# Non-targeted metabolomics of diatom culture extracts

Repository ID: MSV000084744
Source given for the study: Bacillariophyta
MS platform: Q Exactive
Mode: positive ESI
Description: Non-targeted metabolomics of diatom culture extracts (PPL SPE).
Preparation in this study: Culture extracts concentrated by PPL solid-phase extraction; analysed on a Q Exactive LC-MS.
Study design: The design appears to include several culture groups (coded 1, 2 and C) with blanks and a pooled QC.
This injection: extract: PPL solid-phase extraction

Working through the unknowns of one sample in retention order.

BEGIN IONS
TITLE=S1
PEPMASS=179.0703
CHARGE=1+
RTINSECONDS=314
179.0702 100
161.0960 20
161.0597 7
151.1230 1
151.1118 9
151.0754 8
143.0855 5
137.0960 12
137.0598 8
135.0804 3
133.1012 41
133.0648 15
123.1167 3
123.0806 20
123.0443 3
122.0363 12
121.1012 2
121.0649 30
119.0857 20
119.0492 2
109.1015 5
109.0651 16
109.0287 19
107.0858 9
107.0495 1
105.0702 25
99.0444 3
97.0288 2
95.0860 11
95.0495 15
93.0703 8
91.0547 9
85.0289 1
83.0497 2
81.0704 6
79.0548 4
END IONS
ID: The ion is C10H11O3+.
Peaks:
79.0548 C6H7+
81.0704 C6H9+ (loss of C4H2O3)
83.0497 C5H7O+ (loss of C5H4O2)
91.0547 C7H7+ (loss of C3H4O3)
93.0703 C7H9+ (loss of C3H2O3)
95.0495 C6H7O+ (loss of C4H4O2)
95.0860 C7H11+ (loss of C3O3)
97.0288 C5H5O2+ (loss of C5H6O)
99.0444 C5H7O2+ (loss of C5H4O)
105.0702 C8H9+ (loss of C2H2O3)
107.0858 C8H11+ (loss of C2O3)
109.0287 C6H5O2+ (loss of C4H6O)
109.0651 C7H9O+ (loss of C3H2O2)
119.0492 C8H7O+ (loss of C2H4O2)
121.0649 C8H9O+ (loss of C2H2O2)
122.0363 C7H6O2+•
123.0443 C7H7O2+ (loss of C3H4O)
133.0648 C9H9O+ (loss of CH2O2)
137.0598 C8H9O2+ (loss of C2H2O)
151.0754 C9H11O2+ (loss of CO)
161.0597 C10H9O2+ (loss of H2O)
179.0702 C10H11O3+ (precursor)

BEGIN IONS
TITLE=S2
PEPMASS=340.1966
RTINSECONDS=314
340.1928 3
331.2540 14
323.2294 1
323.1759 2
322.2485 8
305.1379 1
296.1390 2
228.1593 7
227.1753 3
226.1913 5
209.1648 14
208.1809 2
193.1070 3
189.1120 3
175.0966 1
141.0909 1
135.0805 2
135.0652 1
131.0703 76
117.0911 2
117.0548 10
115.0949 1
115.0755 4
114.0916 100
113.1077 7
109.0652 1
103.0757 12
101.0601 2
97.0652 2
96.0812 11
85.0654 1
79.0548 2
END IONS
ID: Ion formula probably C14H30NO8+.
Peaks:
103.0757 C5H11O2+
117.0548 C5H9O3+
131.0703 C6H11O3+
228.1593 C12H22NO3+
340.1928 C14H30NO8+ (precursor)

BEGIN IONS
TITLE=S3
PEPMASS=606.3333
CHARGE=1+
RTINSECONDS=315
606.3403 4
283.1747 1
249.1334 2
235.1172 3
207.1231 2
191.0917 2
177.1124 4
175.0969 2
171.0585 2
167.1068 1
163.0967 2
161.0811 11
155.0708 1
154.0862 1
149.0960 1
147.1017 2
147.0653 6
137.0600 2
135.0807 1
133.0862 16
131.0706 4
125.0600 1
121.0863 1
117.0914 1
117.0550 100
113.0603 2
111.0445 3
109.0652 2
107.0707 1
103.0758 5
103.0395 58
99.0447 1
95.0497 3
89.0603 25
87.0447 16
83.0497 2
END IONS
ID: Likely COC(=O)COCCOCCOCCOCCOCCOCCOCCOCCOCCOCCOCC(=O)O (C25H48O15, [M+NH4]+). Likely class: Carboxylic acids and derivatives.
Structure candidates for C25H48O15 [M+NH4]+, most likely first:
COC(=O)COCCOCCOCCOCCOCCOCCOCCOCCOCCOCCOCC(=O)O, p=0.71
not listed, p=0.29
Peaks:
87.0447 C4H7O2+
89.0603 C4H9O2+
103.0395 C4H7O3+
103.0758 C5H11O2+
117.0550 C5H9O3+
147.0653 C6H11O4+
161.0811 C7H13O4+
606.3403 C25H52NO15+ (precursor)

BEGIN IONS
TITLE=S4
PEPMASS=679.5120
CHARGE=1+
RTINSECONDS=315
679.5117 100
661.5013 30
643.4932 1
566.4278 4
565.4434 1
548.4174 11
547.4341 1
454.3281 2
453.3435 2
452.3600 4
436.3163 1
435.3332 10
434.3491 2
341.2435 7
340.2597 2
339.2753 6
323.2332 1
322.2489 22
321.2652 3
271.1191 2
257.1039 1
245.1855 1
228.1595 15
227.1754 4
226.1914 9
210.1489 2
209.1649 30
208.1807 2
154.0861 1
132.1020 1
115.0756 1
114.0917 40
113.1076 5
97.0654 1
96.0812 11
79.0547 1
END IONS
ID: Ion formula probably C36H67N6O6+. Another ion of the same compound would help confirm this.
Peaks:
96.0812 C6H10N+
113.1076 C6H13N2+
114.0917 C6H12NO+
208.1807 C12H22N3+
209.1649 C12H21N2O+
210.1489 C12H20NO2+
226.1914 C12H24N3O+
227.1754 C12H23N2O2+
228.1595 C12H22NO3+
271.1191 C14H15N4O2+
321.2652 C18H33N4O+
322.2489 C18H32N3O2+
339.2753 C18H35N4O2+
340.2597 C18H34N3O3+
341.2435 C18H33N2O4+
434.3491 C24H44N5O2+
435.3332 C24H43N4O3+
452.3600 C24H46N5O3+
454.3281 C24H44N3O5+
548.4174 C30H54N5O4+
566.4278 C30H56N5O5+
661.5013 C36H65N6O5+ (loss of H2O)
679.5117 C36H67N6O6+ (precursor)

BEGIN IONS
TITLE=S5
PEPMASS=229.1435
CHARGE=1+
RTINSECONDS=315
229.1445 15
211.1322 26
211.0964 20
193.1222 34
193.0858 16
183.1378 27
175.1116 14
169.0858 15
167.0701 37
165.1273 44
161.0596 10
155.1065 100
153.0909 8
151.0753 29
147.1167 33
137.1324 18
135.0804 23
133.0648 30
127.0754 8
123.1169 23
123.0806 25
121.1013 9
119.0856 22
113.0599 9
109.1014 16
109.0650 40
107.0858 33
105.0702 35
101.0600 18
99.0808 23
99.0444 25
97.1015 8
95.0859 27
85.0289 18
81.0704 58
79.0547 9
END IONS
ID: Likely formula C12H20O4 ([M+H]+, ion C12H21O4+).
Peaks:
79.0547 C6H7+
81.0704 C6H9+
85.0289 C4H5O2+
95.0859 C7H11+
97.1015 C7H13+
99.0444 C5H7O2+
99.0808 C6H11O+
101.0600 C5H9O2+
105.0702 C8H9+
107.0858 C8H11+
109.0650 C7H9O+
109.1014 C8H13+
113.0599 C6H9O2+
119.0856 C9H11+
123.1169 C9H15+
127.0754 C7H11O2+
133.0648 C9H9O+ (loss of C3H12O3)
137.1324 C10H17+ (loss of C2H4O4)
147.1167 C11H15+ (loss of CH6O4)
151.0753 C9H11O2+ (loss of C3H10O2)
153.0909 C9H13O2+ (loss of C3H8O2)
155.1065 C9H15O2+ (loss of C3H6O2)
165.1273 C11H17O+ (loss of CH2O2 + H2O)
167.0701 C9H11O3+ (loss of C3H10O)
169.0858 C9H13O3+ (loss of C3H8O)
175.1116 C12H15O+ (loss of 3 H2O)
183.1378 C11H19O2+ (loss of CH2O2)
193.1222 C12H17O2+ (loss of 2 H2O)
211.1322 C12H19O3+ (loss of H2O)
229.1445 C12H21O4+ (precursor)

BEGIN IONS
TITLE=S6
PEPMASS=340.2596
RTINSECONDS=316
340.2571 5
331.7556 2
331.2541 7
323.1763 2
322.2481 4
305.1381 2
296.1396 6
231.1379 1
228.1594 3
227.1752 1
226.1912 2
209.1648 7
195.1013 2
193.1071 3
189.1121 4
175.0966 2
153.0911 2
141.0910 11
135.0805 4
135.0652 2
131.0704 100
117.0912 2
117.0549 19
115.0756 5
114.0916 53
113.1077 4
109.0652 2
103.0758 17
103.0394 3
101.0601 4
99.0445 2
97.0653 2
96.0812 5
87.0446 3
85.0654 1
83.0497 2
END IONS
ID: [M+H]+ of C18H33N3O3; a weak lead is O=C1CCCCCNC(=O)CCCCCNC(=O)CCCCCN1 or something close to it.
Structure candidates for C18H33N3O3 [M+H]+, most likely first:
O=C1CCCCCNC(=O)CCCCCNC(=O)CCCCCN1, p=0.23
not listed, p=0.77
Peaks:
96.0812 C6H10N+
103.0758 C5H11O2+
113.1077 C6H13N2+
114.0916 C6H12NO+
115.0756 C6H11O2+
117.0549 C5H9O3+
131.0704 C6H11O3+
141.0910 C8H13O2+
209.1648 C12H21N2O+
322.2481 C18H32N3O2+ (loss of H2O)
340.2571 C18H34N3O3+ (precursor)

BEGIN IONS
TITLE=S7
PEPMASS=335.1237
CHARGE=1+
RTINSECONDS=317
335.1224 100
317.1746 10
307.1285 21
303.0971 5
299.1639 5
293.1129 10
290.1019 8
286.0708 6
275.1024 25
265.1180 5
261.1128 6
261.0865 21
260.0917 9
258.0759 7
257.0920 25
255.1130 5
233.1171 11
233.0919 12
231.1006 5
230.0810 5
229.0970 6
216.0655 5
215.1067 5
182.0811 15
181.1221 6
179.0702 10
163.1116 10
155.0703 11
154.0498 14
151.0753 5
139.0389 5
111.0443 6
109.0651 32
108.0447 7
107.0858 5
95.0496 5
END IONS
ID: Ion formula probably C16H19N2O6+.
Peaks:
95.0496 C6H7O+
107.0858 C8H11+
108.0447 C6H6NO+
109.0651 C7H9O+
111.0443 C6H7O2+
139.0389 C7H7O3+
151.0753 C9H11O2+
154.0498 C7H8NO3+
155.0703 C8H11O3+
163.1116 C11H15O+
179.0702 C10H11O3+
182.0811 C9H12NO3+
215.1067 C14H15O2+
216.0655 C12H10NO3+
229.0970 C13H13N2O2+
230.0810 C13H12NO3+
231.1006 C14H15O3+
233.0919 C12H13N2O3+
233.1171 C14H17O3+
255.1130 C15H15N2O2+ (loss of CH4O4)
257.0920 C14H13N2O3+ (loss of C2H6O3)
258.0759 C14H12NO4+ (loss of C2H7NO2)
260.0917 C14H14NO4+ (loss of C2H5NO2)
261.0865 C13H13N2O4+ (loss of C3H6O2)
261.1128 C15H17O4+ (loss of CH2N2O2)
265.1180 C13H17N2O4+ (loss of C3H2O2)
275.1024 C14H15N2O4+ (loss of C2H4O2)
286.0708 C15H12NO5+ (loss of CH7NO)
290.1019 C15H16NO5+ (loss of CH3NO)
293.1129 C14H17N2O5+ (loss of C2H2O)
303.0971 C15H15N2O5+ (loss of CH4O)
307.1285 C15H19N2O5+ (loss of CO)
335.1224 C16H19N2O6+ (precursor)

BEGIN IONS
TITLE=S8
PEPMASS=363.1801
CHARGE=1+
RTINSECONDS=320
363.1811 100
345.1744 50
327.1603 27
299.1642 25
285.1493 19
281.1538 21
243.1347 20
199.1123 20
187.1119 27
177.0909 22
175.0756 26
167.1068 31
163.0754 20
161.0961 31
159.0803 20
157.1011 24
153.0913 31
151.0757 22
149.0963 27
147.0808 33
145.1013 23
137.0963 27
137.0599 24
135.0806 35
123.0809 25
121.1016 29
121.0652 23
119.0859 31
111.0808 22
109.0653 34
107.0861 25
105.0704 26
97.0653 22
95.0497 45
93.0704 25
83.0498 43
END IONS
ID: Likely formula C20H26O6 ([M+H]+, ion C20H27O6+).
Peaks:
83.0498 C5H7O+
93.0704 C7H9+
95.0497 C6H7O+
97.0653 C6H9O+
105.0704 C8H9+
107.0861 C8H11+
109.0653 C7H9O+
111.0808 C7H11O+
119.0859 C9H11+
121.0652 C8H9O+
137.0599 C8H9O2+
137.0963 C9H13O+
147.0808 C10H11O+
151.0757 C9H11O2+
153.0913 C9H13O2+
157.1011 C12H13+
159.0803 C11H11O+
161.0961 C11H13O+
163.0754 C10H11O2+
167.1068 C10H15O2+
175.0756 C11H11O2+
177.0909 C11H13O2+
187.1119 C13H15O+
199.1123 C14H15O+
281.1538 C19H21O2+ (loss of CH6O4)
285.1493 C18H21O3+ (loss of C2H6O3)
299.1642 C19H23O3+ (loss of CH2O2 + H2O)
363.1811 C20H27O6+ (precursor)

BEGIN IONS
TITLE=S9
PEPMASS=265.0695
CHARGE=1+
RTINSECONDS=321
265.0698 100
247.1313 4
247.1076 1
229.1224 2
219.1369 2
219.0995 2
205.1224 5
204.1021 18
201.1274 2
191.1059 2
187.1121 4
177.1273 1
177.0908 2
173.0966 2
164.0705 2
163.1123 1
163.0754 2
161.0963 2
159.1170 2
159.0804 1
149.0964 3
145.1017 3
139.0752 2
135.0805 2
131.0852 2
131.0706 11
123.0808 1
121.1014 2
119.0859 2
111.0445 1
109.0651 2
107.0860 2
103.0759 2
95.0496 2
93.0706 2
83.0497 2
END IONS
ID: Ion formula probably C12H10N4NaO2+. Another ion of the same compound would help confirm this.

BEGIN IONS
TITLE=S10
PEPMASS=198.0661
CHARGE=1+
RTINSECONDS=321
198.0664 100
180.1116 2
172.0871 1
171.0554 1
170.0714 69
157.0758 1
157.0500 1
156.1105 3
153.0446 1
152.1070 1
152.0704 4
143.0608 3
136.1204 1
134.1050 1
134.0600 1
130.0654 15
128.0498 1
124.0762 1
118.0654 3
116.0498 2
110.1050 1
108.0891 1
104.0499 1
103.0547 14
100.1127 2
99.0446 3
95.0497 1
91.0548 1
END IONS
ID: Ion formula probably C11H8N3O+.
Peaks:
103.0547 C8H7+ (loss of C3HN3O)
130.0654 C9H8N+ (loss of C2N2O)
170.0714 C10H8N3+ (loss of CO)
198.0664 C11H8N3O+ (precursor)

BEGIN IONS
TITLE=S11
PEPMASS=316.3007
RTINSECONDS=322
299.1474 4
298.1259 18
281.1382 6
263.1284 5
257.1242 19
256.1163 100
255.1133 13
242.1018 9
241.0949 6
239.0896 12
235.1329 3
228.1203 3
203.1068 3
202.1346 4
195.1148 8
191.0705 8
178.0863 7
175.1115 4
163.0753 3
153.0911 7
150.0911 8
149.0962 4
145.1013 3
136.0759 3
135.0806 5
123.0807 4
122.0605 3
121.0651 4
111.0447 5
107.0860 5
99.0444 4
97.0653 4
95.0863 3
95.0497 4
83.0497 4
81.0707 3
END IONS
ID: Not annotated.

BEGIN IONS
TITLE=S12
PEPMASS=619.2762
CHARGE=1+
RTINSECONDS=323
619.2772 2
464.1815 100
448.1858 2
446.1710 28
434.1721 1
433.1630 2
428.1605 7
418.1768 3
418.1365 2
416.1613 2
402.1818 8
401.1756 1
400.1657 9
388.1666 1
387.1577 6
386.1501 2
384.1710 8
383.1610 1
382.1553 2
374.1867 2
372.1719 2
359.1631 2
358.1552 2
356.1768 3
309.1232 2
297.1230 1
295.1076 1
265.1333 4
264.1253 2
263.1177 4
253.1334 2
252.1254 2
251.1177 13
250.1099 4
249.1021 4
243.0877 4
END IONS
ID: Candidate ion formulas, none certain: C33H39N4O8+ (100% of fragment height).

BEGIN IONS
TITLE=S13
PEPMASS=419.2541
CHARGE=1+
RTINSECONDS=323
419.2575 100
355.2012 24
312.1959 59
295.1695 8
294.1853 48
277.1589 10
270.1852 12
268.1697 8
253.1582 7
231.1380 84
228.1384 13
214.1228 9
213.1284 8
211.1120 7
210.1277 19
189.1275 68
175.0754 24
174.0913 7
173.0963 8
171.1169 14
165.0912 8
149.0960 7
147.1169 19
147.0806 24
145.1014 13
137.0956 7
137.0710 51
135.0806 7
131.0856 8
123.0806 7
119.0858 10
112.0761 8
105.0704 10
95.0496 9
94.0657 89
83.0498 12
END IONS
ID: Fragments with one fitting formula: 171.1169 C13H15+, 165.0912 C10H13O2+, 147.1169 C11H15+, 137.0956 C9H13O+, 137.0710 C7H9N2O+, 131.0856 C10H11+, 119.0858 C9H11+, 112.0761 C6H10NO+, 105.0704 C8H9+.

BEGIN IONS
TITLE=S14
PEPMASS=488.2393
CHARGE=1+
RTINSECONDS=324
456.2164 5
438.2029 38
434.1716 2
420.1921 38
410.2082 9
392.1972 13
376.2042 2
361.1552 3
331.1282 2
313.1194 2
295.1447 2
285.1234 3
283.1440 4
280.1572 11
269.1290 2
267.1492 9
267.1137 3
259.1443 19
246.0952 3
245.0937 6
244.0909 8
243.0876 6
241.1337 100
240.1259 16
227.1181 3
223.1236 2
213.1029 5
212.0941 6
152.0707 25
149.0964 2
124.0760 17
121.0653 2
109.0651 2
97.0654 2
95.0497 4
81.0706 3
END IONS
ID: Likely formula C25H33N3O7 ([M+H]+, ion C25H34N3O7+).
Peaks:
124.0760 C7H10NO+
152.0707 C8H10NO2+
213.1029 C13H13N2O+
240.1259 C15H16N2O+•
241.1337 C15H17N2O+
259.1443 C15H19N2O2+
267.1492 C17H19N2O+
280.1572 C18H20N2O+•
392.1972 C23H26N3O3+ (loss of C2H8O4)
410.2082 C23H28N3O4+ (loss of C2H6O3)
420.1921 C24H26N3O4+ (loss of CH8O3)
438.2029 C24H28N3O5+ (loss of CH6O2)

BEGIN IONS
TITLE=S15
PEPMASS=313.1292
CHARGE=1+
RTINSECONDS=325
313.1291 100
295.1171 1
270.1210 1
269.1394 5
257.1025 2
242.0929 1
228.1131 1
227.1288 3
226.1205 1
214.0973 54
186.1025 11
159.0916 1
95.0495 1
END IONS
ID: Candidate ion formulas, none certain: C16H17N4O3+ (81% of fragment height). If right, neutral C16H16N4O3, [M+H]+. Assuming C16H17N4O3+: main product ions: 269.1394 C15H17N4O+, 227.1288 C13H15N4+, 214.0973 C12H12N3O+, 186.1025 C11H12N3+.

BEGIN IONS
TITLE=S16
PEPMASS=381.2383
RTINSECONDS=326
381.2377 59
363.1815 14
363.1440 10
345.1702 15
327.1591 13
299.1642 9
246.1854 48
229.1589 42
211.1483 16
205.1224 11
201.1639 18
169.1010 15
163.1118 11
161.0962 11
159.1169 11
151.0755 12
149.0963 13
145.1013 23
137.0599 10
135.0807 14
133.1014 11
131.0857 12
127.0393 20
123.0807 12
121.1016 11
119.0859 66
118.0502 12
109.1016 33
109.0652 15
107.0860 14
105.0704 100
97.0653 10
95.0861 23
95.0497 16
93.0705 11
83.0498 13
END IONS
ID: Candidate ion formulas, none certain: C20H33N2O5+ (72% of fragment height). If right, neutral C20H32N2O5, [M+H]+. Assuming C20H33N2O5+: fragment formulas: 299.1642 C19H23O3+, 246.1854 C16H24NO+, 229.1589 C16H21O+, 205.1224 C13H17O2+, 201.1639 C15H21+, 169.1010 C13H13+, 163.1118 C11H15O+, 161.0962 C11H13O+, 159.1169 C12H15+, 151.0755 C9H11O2+, 137.0599 C8H9O2+, 131.0857 C10H11+, 127.0393 C6H7O3+, 119.0859 C9H11+, 118.0502 C4H8NO3+, 109.1016 C8H13+, 109.0652 C7H9O+, 107.0860 C8H11+, 105.0704 C8H9+, 97.0653 C6H9O+, 95.0861 C7H11+, 95.0497 C6H7O+, 93.0705 C7H9+, 83.0498 C5H7O+.
